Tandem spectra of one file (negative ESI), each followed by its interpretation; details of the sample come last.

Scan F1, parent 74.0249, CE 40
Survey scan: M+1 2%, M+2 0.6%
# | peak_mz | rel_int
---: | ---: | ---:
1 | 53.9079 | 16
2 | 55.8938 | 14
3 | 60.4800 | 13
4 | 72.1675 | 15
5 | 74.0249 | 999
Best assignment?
Ion formula C2H4NO2-; adduct and structure open. May be an in-source fragment. Observed at 10.8 min.

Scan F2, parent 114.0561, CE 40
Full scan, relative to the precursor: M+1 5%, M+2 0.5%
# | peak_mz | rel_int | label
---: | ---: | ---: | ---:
1 | 55.0665 | 7 | 
2 | 59.9151 | 8 | 
3 | 66.0348 | 17 | C4H4N- (CH4O2 lost)
4 | 71.0139 | 23 | C3H3O2- (C2H5N lost)
5 | 86.0252 | 12 | C3H4NO2- (C2H4 lost)
6 | 114.0561 | 999 | C5H8NO2- (precursor)
What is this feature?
Ion formula probably C5H8NO2-. Estimated probability 0.89. Observed at 11.0 min.

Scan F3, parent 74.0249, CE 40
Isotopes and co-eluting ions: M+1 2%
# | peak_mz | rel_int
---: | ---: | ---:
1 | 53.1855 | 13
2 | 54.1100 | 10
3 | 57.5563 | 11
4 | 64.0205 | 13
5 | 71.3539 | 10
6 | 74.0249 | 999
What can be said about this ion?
Ion formula C2H4NO2-; adduct and structure open. May be an in-source fragment. Observed at 11.0 min.

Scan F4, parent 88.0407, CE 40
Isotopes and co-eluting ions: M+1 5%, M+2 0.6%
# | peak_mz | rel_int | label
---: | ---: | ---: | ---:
1 | 59.0136 | 13 | C2H3O2- (CH3N lost)
2 | 71.0138 | 18 | C3H3O2- (NH3 lost)
3 | 86.0248 | 18 | 
4 | 88.0408 | 999 | C3H6NO2- (precursor)
Annotation?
Ion formula probably C3H6NO2-. Estimated probability 0.64. Observed at 11.1 min.
Structure candidates for C3H7NO2 [M-H]-, most likely first: beta-Alanine, NCCC(=O)O (13%); none of these (87%)

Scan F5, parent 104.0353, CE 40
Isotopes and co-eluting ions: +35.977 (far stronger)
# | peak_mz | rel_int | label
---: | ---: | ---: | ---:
1 | 54.9891 | 256 | 
2 | 59.0138 | 338 | C2H3O2- (CH3NO lost)
3 | 63.0857 | 257 | 
4 | 72.0092 | 999 | C2H2NO2- (CH4O lost)
5 | 74.0249 | 919 | C2H4NO2- (CH2O lost)
6 | 104.0353 | 803 | C3H6NO3- (precursor)
Best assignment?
Ion C3H6NO3-, likely [M-H]- of C3H7NO3; structure open. Estimated probability 0.88. Observed at 11.1 min.
Structure candidates for C3H7NO3 [M-H]-, most likely first: 2-hydroxy-2-methoxyacetamide, COC(O)C(N)=O (30%); SERINE, NC(CO)C(=O)O (16%); 2,3-dihydroxypropanamide, NC(=O)C(O)CO (7%); none of these (47%)

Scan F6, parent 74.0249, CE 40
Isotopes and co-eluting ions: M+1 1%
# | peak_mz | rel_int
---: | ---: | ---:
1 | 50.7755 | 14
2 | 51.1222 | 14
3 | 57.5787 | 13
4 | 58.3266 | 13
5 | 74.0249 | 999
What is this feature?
Ion formula probably C2H4NO2-. May be an in-source fragment. Observed at 11.2 min.

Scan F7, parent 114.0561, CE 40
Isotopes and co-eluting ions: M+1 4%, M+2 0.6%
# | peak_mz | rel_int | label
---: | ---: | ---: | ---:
1 | 62.9032 | 9 | 
2 | 66.0348 | 16 | C4H4N- (CH4O2 lost)
3 | 71.0140 | 28 | C3H3O2- (C2H5N lost)
4 | 75.0647 | 8 | 
5 | 114.0561 | 999 | C5H8NO2- (precursor)
Identity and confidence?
Ion C5H8NO2-, likely [M-H]- of C5H9NO2; structure open. Estimated probability 0.88. Observed at 11.3 min.

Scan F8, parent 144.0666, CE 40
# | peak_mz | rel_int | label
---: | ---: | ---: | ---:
1 | 59.0136 | 198 | C2H3O2- (C4H7NO lost)
2 | 61.9883 | 999 | 
3 | 71.0138 | 115 | C3H3O2- (C3H7NO lost)
4 | 85.0298 | 131 | C4H5O2- (C2H5NO lost)
5 | 87.0089 | 123 | C3H3O3- (C3H7N lost)
6 | 102.0559 | 299 | C4H8NO2- (C2H2O lost)
7 | 128.0356 | 138 | C5H6NO3- (CH4 lost)
What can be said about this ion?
Ion formula probably C6H10NO3-. Estimated probability 0.82. The spectrum may be mixed. Observed at 11.4 min.

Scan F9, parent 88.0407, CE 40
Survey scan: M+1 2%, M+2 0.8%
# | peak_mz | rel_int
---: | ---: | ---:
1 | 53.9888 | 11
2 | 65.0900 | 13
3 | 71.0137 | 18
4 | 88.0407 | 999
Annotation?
Ion formula probably C3H6NO2-. Observed at 11.5 min.

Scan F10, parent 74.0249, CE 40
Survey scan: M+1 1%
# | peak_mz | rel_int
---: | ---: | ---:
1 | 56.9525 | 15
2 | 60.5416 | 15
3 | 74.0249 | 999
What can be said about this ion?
Ion formula C2H4NO2-; adduct and structure open. May be an in-source fragment. Observed at 11.5 min.

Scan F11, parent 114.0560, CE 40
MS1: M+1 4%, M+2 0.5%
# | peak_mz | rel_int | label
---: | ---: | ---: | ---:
1 | 66.0351 | 9 | C4H4N- (CH4O2 lost)
2 | 71.0138 | 19 | C3H3O2- (C2H5N lost)
3 | 86.0252 | 10 | C3H4NO2- (C2H4 lost)
4 | 114.0562 | 999 | C5H8NO2- (precursor)
What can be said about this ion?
[M-H]- of C5H9NO2, probably Proline, O=C(O)C1CCCN1. Class: Carboxylic acids and derivatives. Estimated probability 0.75. Observed at 11.7 min.
Structure candidates for C5H9NO2 [M-H]-, most likely first: Proline, O=C(O)C1CCCN1 (75%); 4-methylazetidine-2-carboxylic acid, CC1CC(C(=O)O)N1 (4%); 1-methylazetidine-2-carboxylic acid, CN1CCC1C(=O)O (4%); none of these (17%)

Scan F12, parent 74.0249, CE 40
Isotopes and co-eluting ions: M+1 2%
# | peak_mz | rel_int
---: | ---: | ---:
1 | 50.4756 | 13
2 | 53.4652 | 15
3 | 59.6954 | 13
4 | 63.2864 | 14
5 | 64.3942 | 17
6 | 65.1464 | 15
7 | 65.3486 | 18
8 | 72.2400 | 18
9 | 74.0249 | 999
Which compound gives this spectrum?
Ion formula C2H4NO2-; adduct and structure open. May be an in-source fragment. Observed at 11.7 min.

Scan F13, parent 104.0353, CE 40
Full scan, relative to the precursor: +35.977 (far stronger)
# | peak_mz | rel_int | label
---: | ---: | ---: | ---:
1 | 63.8462 | 325 | 
2 | 72.0094 | 943 | C2H2NO2- (CH4O lost)
3 | 74.0247 | 905 | C2H4NO2- glycinate
4 | 94.4916 | 338 | 
5 | 104.0352 | 999 | C3H6NO3- (precursor)
What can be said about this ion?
[M-H]- of C3H7NO3, probably SERINE, NC(CO)C(=O)O. Class: Carboxylic acids and derivatives. Estimated probability 0.89. Observed at 11.7 min.
Structure candidates for C3H7NO3 [M-H]-, most likely first: SERINE, NC(CO)C(=O)O (89%); none of these (11%)

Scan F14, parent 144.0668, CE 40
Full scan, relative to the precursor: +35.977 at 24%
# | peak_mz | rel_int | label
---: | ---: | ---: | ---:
1 | 57.0343 | 183 | C3H5O- (C3H5NO2 lost)
2 | 59.0138 | 329 | C2H3O2- (C4H7NO lost)
3 | 61.9884 | 917 | 
4 | 85.0299 | 153 | C4H5O2- (C2H5NO lost)
5 | 87.0090 | 256 | C3H3O3- (C3H7N lost)
6 | 89.0244 | 140 | C3H5O3- (C3H5N lost)
7 | 96.1197 | 145 | 
8 | 102.0560 | 999 | C4H8NO2- (C2H2O lost)
9 | 128.0353 | 384 | C5H6NO3- (CH4 lost)
What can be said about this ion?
Ion formula probably C6H10NO3-. Estimated probability 0.82. Observed at 11.8 min.

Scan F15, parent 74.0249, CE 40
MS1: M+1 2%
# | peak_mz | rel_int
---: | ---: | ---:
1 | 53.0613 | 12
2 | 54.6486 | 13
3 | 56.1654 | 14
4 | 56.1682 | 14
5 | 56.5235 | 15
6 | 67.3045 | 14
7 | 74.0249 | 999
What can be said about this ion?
Ion formula probably C2H4NO2-. May be an in-source fragment. Observed at 11.9 min.

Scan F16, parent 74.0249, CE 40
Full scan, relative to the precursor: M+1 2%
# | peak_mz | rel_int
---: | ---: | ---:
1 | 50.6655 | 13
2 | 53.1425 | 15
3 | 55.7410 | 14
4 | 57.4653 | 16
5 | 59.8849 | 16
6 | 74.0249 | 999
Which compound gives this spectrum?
Ion formula C2H4NO2-; adduct and structure open. May be an in-source fragment. Observed at 12.1 min.

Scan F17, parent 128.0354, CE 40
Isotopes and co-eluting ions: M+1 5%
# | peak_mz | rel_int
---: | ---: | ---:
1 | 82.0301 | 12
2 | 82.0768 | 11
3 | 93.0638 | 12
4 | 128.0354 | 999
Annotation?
Ion formula probably C5H6NO3-. Observed at 12.4 min.

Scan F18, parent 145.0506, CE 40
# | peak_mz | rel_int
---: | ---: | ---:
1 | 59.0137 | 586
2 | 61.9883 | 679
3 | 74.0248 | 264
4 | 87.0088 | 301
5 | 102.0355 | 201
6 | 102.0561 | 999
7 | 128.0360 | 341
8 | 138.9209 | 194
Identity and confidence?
Low-mass fragments fit 87.0088 C3H3O3-, 74.0248 C2H4NO2-, 59.0137 C2H3O2-. Commonly read as 74.0248 (glycinate), though other structures fit. Formula: undetermined. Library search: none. The spectrum may be mixed. Observed at 12.4 min.

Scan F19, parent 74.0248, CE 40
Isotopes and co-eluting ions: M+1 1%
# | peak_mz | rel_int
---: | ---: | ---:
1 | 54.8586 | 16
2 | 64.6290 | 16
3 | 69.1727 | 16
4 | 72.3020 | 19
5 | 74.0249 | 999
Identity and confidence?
Ion formula C2H4NO2-; adduct and structure open. May be an in-source fragment. Observed at 12.5 min.

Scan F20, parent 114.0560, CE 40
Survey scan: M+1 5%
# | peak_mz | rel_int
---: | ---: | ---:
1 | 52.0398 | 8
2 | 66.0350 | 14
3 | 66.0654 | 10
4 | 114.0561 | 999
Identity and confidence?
Ion C5H8NO2-, likely [M-H]- of C5H9NO2; structure open. Observed at 12.6 min.

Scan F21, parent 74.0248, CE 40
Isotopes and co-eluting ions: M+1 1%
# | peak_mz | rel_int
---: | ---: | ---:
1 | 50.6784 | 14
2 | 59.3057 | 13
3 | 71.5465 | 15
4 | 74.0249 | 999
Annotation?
Ion formula C2H4NO2-; adduct and structure open. May be an in-source fragment. Observed at 12.7 min.

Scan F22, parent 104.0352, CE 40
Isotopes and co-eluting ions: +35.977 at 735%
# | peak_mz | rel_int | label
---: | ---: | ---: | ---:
1 | 56.2708 | 369 | 
2 | 72.0093 | 999 | C2H2NO2- (CH4O lost)
3 | 74.0249 | 888 | C2H4NO2- glycinate
4 | 74.1619 | 415 | 
5 | 89.3647 | 524 | 
6 | 101.6044 | 461 | 
What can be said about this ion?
[M-H]- of C3H7NO3, probably SERINE, NC(CO)C(=O)O. Class: Carboxylic acids and derivatives. Estimated probability 0.89. Observed at 13.0 min.
Structure candidates for C3H7NO3 [M-H]-, most likely first: SERINE, NC(CO)C(=O)O (89%); none of these (11%)

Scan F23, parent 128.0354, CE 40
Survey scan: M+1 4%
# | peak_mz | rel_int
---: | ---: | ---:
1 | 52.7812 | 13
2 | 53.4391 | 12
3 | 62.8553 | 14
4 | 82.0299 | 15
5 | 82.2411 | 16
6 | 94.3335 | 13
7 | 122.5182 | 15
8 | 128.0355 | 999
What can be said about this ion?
Ion formula C5H6NO3-; adduct and structure open. This scan alone may not settle the call. Observed at 13.3 min.

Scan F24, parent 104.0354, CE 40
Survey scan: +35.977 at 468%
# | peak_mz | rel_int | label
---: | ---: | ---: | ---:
1 | 54.9955 | 422 | 
2 | 66.9285 | 402 | 
3 | 74.0248 | 843 | C2H4NO2- (CH2O lost)
4 | 104.0354 | 999 | C3H6NO3- (precursor)
Which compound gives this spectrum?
Ion formula probably C3H6NO3-. Estimated probability 0.52. Observed at 13.3 min.
Structure candidates for C3H7NO3 [M-H]-, most likely first: SERINE, NC(CO)C(=O)O (34%); none of these (66%)

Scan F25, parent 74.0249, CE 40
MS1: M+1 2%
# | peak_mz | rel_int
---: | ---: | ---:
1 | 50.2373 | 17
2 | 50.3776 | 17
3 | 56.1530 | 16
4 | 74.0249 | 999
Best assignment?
Ion formula C2H4NO2-; adduct and structure open. May be an in-source fragment. Observed at 13.3 min.

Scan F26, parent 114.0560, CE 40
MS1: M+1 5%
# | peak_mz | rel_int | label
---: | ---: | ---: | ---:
1 | 66.0350 | 13 | C4H4N- (CH4O2 lost)
2 | 71.0138 | 24 | C3H3O2- (C2H5N lost)
3 | 85.9724 | 11 | 
4 | 109.9373 | 11 | 
5 | 114.0561 | 999 | C5H8NO2- (precursor)
What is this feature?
Ion C5H8NO2-, likely [M-H]- of C5H9NO2; structure open. Estimated probability 0.88. Observed at 13.4 min.

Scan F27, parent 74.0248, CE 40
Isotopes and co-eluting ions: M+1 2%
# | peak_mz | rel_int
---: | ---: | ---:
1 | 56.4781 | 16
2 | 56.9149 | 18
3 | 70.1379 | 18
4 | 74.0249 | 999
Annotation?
Ion formula C2H4NO2-; adduct and structure open. May be an in-source fragment. Observed at 13.5 min.

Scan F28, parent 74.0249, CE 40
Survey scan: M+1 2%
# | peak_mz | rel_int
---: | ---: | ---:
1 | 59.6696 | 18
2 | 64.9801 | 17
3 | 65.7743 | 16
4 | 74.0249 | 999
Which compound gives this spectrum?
Ion formula C2H4NO2-; adduct and structure open. May be an in-source fragment. Observed at 13.6 min.

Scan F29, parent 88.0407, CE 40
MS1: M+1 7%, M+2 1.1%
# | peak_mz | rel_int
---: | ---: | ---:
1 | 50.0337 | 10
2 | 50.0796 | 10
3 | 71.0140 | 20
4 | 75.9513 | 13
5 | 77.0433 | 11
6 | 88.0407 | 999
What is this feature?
Ion formula probably C3H6NO2-. Observed at 13.7 min.

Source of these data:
Species: Mus musculus
Acquired on: Thermo Q Exactive Orbitrap
Study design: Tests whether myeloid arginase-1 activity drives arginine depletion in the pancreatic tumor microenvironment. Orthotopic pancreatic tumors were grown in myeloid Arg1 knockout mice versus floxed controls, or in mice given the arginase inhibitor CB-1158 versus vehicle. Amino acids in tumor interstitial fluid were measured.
This injection: genotype: myeloid Arg1 knockout (LysM-Cre; Arg1fl/fl); material: tumor interstitial fluid (pancreatic ductal adenocarcinoma); chromatography: HILIC; XBridge Amide (100 x 4.6mm,3.5um)
Data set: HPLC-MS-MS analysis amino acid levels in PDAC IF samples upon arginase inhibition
